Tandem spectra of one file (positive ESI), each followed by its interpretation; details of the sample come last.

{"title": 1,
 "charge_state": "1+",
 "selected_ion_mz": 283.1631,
 "peaks": [[86.097, 11, "C5H12N+"], [110.097, 11, "C7H12N+"], [124.040, 13, "C6H6NO2+"], [138.091, 100, "C8H12NO+"], [140.107, 22, "C8H14NO+"], [156.102, 29, "C8H14NO2+"], [177.088, 57], [184.097, 31, "C9H14NO3+"], [207.099, 8], [283.165, 41, "precursor"]]}
C14H23N2O4+; most likely C14H22N2O4 as [M+H]+. No structure assigned. It comes off at 264 s.

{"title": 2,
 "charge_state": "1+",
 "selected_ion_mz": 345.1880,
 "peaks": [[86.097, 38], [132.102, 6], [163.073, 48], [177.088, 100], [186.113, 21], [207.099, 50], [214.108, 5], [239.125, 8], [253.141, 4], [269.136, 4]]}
By mass alone: 132.102 C6H14NO2+, 86.097 C5H12N+. Possible markers: 86.097 (leucine or isoleucine immonium). No formula scored well. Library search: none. It comes off at 264 s.

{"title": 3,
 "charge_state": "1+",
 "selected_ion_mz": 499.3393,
 "peaks": [[209.133, 21, "C16H17+"], [227.143, 15, "C16H19O+"], [253.158, 11, "C18H21O+"], [317.226, 42], [335.237, 100, "C24H31O+"], [353.247, 17, "C24H33O2+"], [410.269, 91, "C26H36NO3+"], [428.280, 61, "C26H38NO4+"], [446.290, 14, "C26H40NO5+"], [464.301, 16, "C26H42NO6+"]]}
C26H47N2O7+; most likely C26H43NO7 as [M+NH4]+. No structure assigned. Likely class: Steroids and steroid derivatives. It comes off at 264 s.

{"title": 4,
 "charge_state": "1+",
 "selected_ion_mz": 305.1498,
 "peaks": [[98.061, 100, "C5H8NO+"], [112.076, 28, "C6H10NO+"], [120.081, 4, "C8H10N+"], [126.055, 66, "C6H8NO2+"], [140.071, 14, "C7H10NO2+"], [158.118, 10, "C8H16NO2+"], [164.082, 17], [192.077, 25], [245.129, 29, "C14H17N2O2+"], [259.155, 25]]}
C16H21N2O4+; most likely C16H20N2O4 as [M+H]+. No structure assigned. Likely class: Carboxylic acids and derivatives. It comes off at 264 s.
Possible structures for C16H20N2O4 [M+H]+ (probability): COC(=O)C(Cc1ccccc1)NC(=O)C1CCCN1C=O: 0.21 | COC(=O)C(Cc1ccccc1)NC(=O)CN1CCCC1=O: 0.09 | something else: 0.70

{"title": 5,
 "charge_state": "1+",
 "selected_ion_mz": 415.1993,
 "peaks": [[141.102, 33, "C7H13N2O+"], [159.092, 100, "C10H11N2+"], [188.071, 83, "C11H10NO2+"], [205.097, 38, "C11H13N2O2+"], [206.129, 70, "C11H16N3O+"], [211.108, 45, "C10H15N2O3+"], [211.144, 29, "C11H19N2O2+"], [239.139, 23, "C12H19N2O3+"], [253.154, 18, "C13H21N2O3+"], [415.194, 19, "precursor"]]}
C21H27N4O5+; most likely C21H26N4O5 as [M+H]+. No structure assigned. It comes off at 268 s.
Possible structures for C21H26N4O5 [M+H]+ (probability): CC(C)CC1NC(=O)C(CC(=O)NC(Cc2c[nH]c3ccccc23)C(=O)O)NC1=O (in silico): 0.13 | something else: 0.87

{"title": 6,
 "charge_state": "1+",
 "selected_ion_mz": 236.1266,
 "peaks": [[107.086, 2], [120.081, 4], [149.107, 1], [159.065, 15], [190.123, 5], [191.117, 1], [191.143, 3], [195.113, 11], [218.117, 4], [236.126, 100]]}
Tentative composition C11H19NNaO3+. This ion alone may not settle the call. It comes off at 268 s.

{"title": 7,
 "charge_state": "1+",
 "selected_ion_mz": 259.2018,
 "peaks": [[84.081, 2], [86.097, 3], [112.076, 17, "C6H10NO+"], [168.138, 100, "C10H18NO+"], [196.133, 20, "C11H18NO2+"], [214.144, 61, "C11H20NO3+"]]}
Tentative composition C13H27N2O3+. It comes off at 269 s.

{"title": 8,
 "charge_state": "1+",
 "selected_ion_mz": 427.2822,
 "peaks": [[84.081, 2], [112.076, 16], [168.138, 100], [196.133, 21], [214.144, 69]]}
The ion at 214.144 would be the monomer if this is a proton-bound dimer. By mass alone: 112.076 C6H10NO+. Candidate ion formulas, none certain: C22H39N2O6+, score 0.10. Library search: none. It comes off at 269 s.

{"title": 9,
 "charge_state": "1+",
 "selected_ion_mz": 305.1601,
 "peaks": [[112.076, 24, "C6H10NO+"], [140.071, 13, "C7H10NO2+"], [146.060, 14, "C9H8NO+"], [158.118, 9, "C8H16NO2+"], [164.082, 44, "C8H10N3O+"], [191.093, 21, "C9H11N4O+"], [192.077, 57, "C9H10N3O2+"], [241.144, 9, "C14H17N4+"], [259.156, 100, "C14H19N4O+"], [305.160, 86, "precursor"]]}
Tentative composition C15H21N4O3+. It comes off at 270 s.

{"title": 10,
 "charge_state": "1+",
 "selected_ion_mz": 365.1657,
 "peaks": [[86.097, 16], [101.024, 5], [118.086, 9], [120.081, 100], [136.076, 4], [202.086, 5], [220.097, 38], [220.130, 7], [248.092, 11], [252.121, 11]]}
By mass alone: 120.081 C8H10N+, 118.086 C5H12NO2+, 101.024 C4H5O3+, 86.097 C5H12N+. Possible markers: 120.081 (phenylalanine immonium), 86.097 (leucine or isoleucine immonium). No formula scored well. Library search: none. It comes off at 270 s.

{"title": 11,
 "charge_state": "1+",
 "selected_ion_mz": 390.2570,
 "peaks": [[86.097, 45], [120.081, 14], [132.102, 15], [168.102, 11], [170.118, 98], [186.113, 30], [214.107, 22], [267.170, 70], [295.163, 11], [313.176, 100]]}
By mass alone: 120.081 C8H10N+, 86.097 C5H12N+. Possible markers: 86.097 (leucine or isoleucine immonium). No formula scored well. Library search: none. It comes off at 272 s.

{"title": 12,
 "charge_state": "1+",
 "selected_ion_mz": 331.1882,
 "peaks": [[167.118, 11, "C9H15N2O+"], [170.118, 14, "C9H16NO2+"], [171.102, 47, "C9H15O3+"], [184.097, 12, "C9H14NO3+"], [267.170, 21, "C14H23N2O3+"], [268.154, 100, "C14H22NO4+"], [285.183, 11], [296.149, 13, "C15H22NO5+"], [313.176, 16, "C15H25N2O5+"], [314.159, 10, "C15H24NO6+"]]}
Tentative composition C15H27N2O6+. A better scan would help confirm this. It comes off at 273 s.

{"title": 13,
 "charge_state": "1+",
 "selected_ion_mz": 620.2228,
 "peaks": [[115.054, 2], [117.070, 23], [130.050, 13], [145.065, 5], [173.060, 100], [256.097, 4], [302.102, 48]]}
By mass alone: 130.050 C5H8NO3+, 117.070 C9H9+. No formula scored well. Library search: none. It comes off at 275 s.

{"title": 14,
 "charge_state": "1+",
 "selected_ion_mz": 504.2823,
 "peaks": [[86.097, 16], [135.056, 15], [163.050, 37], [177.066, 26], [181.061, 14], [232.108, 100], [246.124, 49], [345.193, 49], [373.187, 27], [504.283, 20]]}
By mass alone: 86.097 C5H12N+. Possible markers: 86.097 (leucine or isoleucine immonium). No formula scored well. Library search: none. It comes off at 276 s.

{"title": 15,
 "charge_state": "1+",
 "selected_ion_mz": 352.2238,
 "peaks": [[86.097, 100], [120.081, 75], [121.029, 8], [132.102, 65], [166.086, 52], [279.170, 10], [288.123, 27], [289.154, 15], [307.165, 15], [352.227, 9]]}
Neutral losses: C2H7N to 307.165. Candidate ion formulas, none certain: C18H30N3O4+, score 0.89. Top candidate: [M+H]+ of C18H29N3O4. If C18H30N3O4+: main product ions: 307.165 C16H23N2O4+, 289.154 C16H21N2O3+, 279.170 C15H23N2O3+, 166.086 C9H12NO2+, 132.102 C6H14NO2+, 121.029 C7H5O2+, 120.081 C8H10N+, 86.097 C5H12N+. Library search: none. It comes off at 279 s.

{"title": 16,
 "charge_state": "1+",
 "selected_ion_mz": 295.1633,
 "peaks": [[86.097, 6, "C5H12N+"], [120.081, 27, "C8H10N+"], [136.076, 12, "C8H10NO+"], [181.061, 8], [182.079, 36, "C7H13NNaO3+"], [200.165, 5, "C11H22NO2+"], [249.123, 19], [249.158, 6, "C12H22N2NaO2+"], [277.155, 5], [295.164, 100, "precursor"]]}
C13H24N2NaO4+; most likely C13H24N2O4 as [M+Na]+. No structure assigned. Likely class: Carboxylic acids and derivatives. A better scan would help confirm this. It comes off at 281 s.

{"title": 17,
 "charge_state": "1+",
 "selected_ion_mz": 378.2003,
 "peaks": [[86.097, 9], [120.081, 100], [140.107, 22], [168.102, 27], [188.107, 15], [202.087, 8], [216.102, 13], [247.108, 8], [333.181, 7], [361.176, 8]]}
By mass alone: 140.107 C8H14NO+, 120.081 C8H10N+, 86.097 C5H12N+. Possible markers: 120.081 (phenylalanine immonium). No formula scored well. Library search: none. It comes off at 281 s.

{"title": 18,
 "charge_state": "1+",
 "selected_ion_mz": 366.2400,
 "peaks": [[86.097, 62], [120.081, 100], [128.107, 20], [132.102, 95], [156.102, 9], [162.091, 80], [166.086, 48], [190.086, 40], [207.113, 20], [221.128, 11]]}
By mass alone: 156.102 C8H14NO2+, 132.102 C6H14NO2+, 128.107 C7H14NO+, 120.081 C8H10N+, 86.097 C5H12N+. Possible markers: 120.081 (phenylalanine immonium), 86.097 (leucine or isoleucine immonium). Candidate ion formulas, none certain: C17H37NO5P+, score 0.17; C19H32N3O4+, score 0.12. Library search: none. It comes off at 282 s.

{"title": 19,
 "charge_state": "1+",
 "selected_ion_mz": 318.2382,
 "peaks": [[86.097, 100, "C5H12N+"], [120.081, 24, "C8H10N+"], [121.085, 20], [124.040, 25, "C6H6NO2+"], [125.043, 15], [132.102, 54, "C6H14NO2+"], [142.123, 32, "C8H16NO+"], [167.090, 16], [170.118, 33, "C9H16NO2+"], [255.170, 11, "C13H23N2O3+"]]}
C15H32N3O4+; most likely C15H28N2O4 as [M+NH4]+. No structure assigned. This ion alone may not settle the call. It comes off at 282 s.

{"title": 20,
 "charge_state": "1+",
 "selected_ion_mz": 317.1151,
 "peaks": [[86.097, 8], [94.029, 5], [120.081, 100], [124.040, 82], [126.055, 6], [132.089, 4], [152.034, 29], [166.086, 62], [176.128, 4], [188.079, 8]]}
By mass alone: 126.055 C6H8NO2+, 124.040 C6H6NO2+, 120.081 C8H10N+, 94.029 C5H4NO+, 86.097 C5H12N+. Possible markers: 120.081 (phenylalanine immonium). Candidate ion formulas, none certain: C13H21N2O5S+, score 0.20. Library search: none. It comes off at 284 s.

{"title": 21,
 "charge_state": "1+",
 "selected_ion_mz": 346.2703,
 "peaks": [[86.097, 100, "C5H12N+"], [118.087, 7, "C5H12NO2+"], [132.102, 47, "C6H14NO2+"], [142.123, 48, "C8H16NO+"], [151.075, 24, "C9H11O2+"], [156.138, 19, "C9H18NO+"], [170.118, 43, "C9H16NO2+"], [184.133, 29, "C10H18NO2+"], [264.159, 8], [310.165, 7]]}
Tentative composition C17H36N3O4+. It comes off at 284 s.

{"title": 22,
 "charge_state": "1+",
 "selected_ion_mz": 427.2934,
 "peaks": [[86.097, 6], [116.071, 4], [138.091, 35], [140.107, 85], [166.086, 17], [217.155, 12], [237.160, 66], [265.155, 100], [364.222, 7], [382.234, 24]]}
By mass alone: 140.107 C8H14NO+, 86.097 C5H12N+. No formula scored well. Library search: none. It comes off at 287 s.

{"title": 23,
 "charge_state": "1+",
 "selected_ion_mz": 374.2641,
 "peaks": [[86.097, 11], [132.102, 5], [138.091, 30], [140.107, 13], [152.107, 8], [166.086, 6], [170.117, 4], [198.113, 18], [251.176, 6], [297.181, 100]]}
By mass alone: 140.107 C8H14NO+, 138.091 C8H12NO+, 132.102 C6H14NO2+, 86.097 C5H12N+. Candidate ion formulas, none certain: C18H36N3O5+, score 0.20. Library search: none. It comes off at 289 s.

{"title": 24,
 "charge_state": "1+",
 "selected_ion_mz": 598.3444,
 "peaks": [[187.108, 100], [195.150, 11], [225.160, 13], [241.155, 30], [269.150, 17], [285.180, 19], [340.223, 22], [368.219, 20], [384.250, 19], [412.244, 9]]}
No formula scored well. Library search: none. It comes off at 290 s.

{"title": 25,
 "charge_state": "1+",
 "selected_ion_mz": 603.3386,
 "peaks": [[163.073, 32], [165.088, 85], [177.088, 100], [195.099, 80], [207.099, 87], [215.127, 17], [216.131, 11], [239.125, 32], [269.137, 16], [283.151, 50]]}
No formula scored well. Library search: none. It comes off at 293 s.

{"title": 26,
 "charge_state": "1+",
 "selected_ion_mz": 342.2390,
 "peaks": [[86.097, 38, "C5H12N+"], [120.081, 100, "C8H10N+"], [121.084, 52], [138.091, 24, "C8H12NO+"], [166.087, 40, "C9H12NO2+"], [167.090, 23], [183.112, 25, "C9H15N2O2+"], [183.150, 25, "C10H19N2O+"], [279.172, 25, "C15H23N2O3+"], [297.181, 51, "C15H25N2O4+"]]}
Tentative composition C17H32N3O4+. It comes off at 294 s.

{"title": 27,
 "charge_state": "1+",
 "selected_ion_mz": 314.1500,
 "peaks": [[86.097, 10, "C5H12N+"], [138.091, 61, "C8H12NO+"], [140.107, 31, "C8H14NO+"], [169.076, 52, "C11H9N2+"], [187.087, 38, "C11H11N2O+"], [198.112, 27, "C10H16NO3+"], [215.082, 38, "C12H11N2O2+"], [268.145, 46, "C16H18N3O+"], [297.181, 100], [314.150, 15, "precursor"]]}
C17H20N3O3+; most likely C17H19N3O3 as [M+H]+. No structure assigned. It comes off at 296 s.

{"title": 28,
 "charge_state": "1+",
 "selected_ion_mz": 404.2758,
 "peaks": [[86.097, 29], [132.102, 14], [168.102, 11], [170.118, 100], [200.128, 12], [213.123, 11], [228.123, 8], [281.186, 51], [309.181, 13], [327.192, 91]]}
By mass alone: 132.102 C6H14NO2+, 86.097 C5H12N+. Possible markers: 86.097 (leucine or isoleucine immonium). Candidate ion formulas, none certain: C19H38N3O6+, score 0.21. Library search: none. It comes off at 297 s.

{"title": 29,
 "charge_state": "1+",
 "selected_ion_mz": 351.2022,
 "peaks": [[86.097, 9, "C5H12N+"], [120.081, 14, "C8H10N+"], [124.051, 3], [132.102, 3], [139.050, 4, "C6H7N2O2+"], [166.086, 5, "C9H12NO2+"], [174.103, 16, "C10H12N3+"], [192.113, 100, "C10H14N3O+"], [206.129, 4, "C11H16N3O+"], [220.109, 9]]}
Tentative composition C17H27N4O4+. It comes off at 298 s.

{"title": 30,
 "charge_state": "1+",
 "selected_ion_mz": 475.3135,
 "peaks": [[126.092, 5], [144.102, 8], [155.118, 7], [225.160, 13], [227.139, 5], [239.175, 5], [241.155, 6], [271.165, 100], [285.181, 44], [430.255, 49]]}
Neutral losses: C2H7N to 430.255. By mass alone: 144.102 C7H14NO2+, 126.092 C7H12NO+. Candidate ion formulas, none certain: C22H43N4O7+, score 0.12. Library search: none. It comes off at 298 s.

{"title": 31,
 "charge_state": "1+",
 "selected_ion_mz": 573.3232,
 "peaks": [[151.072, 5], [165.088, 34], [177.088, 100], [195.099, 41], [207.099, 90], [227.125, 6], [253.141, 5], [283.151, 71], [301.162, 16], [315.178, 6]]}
Candidate ion formulas, none certain: C27H50NaO11+, score 0.09. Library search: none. It comes off at 299 s.

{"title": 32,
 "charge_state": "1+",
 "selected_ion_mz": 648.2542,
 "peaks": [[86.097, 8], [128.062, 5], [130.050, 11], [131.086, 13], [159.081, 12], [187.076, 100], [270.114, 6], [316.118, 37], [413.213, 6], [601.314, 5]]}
By mass alone: 131.086 C10H11+, 130.050 C5H8NO3+, 86.097 C5H12N+. Candidate ion formulas, none certain: C30H44NNaO11P+, score 0.13. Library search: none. It comes off at 302 s.

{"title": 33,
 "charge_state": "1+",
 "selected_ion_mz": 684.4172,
 "peaks": [[87.045, 15, "C4H7O2+"], [89.060, 68, "C4H9O2+"], [93.070, 17, "C7H9+"], [121.065, 100, "C8H9O+"], [133.086, 46, "C6H13O3+"], [165.091, 40, "C10H13O2+"], [177.112, 12, "C8H17O4+"], [209.117, 12, "C12H17O3+"], [369.179, 11, "C18H27NO7+•"], [370.182, 15, "C25H24NO2+"]]}
Tentatively OCCOCCOCCOCCOCCOCCOCCOCCOCCOCCOCCOCCOCCOc1ccccc1 (C32H58O14, [M+NH4]+). Likely class: Phenol ethers. It comes off at 311 s.
Possible structures for C32H58O14 [M+NH4]+ (probability): OCCOCCOCCOCCOCCOCCOCCOCCOCCOCCOCCOCCOCCOc1ccccc1: 0.60 | something else: 0.40

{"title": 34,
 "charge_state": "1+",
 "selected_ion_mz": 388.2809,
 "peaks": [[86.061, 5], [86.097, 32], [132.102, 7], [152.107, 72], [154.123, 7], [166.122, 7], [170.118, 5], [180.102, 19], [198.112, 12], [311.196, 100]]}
By mass alone: 154.123 C9H16NO+, 132.102 C6H14NO2+, 86.097 C5H12N+. Possible markers: 86.097 (leucine or isoleucine immonium). Candidate ion formulas, none certain: C19H38N3O5+, score 0.46. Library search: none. It comes off at 312 s.

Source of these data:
Sample origin: Alteromonas
Mass spectrometer: Q Exactive
Method: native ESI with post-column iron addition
Medium: iron-free medium
Extract: PPL SPE, acidified to pH 2
Genotype: wild type
Study: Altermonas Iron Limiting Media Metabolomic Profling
